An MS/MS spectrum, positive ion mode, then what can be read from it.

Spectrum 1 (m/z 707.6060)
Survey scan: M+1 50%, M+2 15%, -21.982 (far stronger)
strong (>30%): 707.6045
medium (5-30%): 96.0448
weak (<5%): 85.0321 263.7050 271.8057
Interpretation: Best ion formula, uncertain: C44H80N2NaO3+. This ion alone may not settle the call. It comes off at 34.7 min.

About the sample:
Organism: Homo sapiens
Acquired on: Thermo Q Exactive Orbitrap
Preparation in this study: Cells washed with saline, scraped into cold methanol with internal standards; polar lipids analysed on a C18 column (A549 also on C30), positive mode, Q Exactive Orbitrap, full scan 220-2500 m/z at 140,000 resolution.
Time: 24 hours
Material: lung cancer cells
Method: reversed phase C30, positive mode
Genotype: wild type
Strain: A549
Dataset: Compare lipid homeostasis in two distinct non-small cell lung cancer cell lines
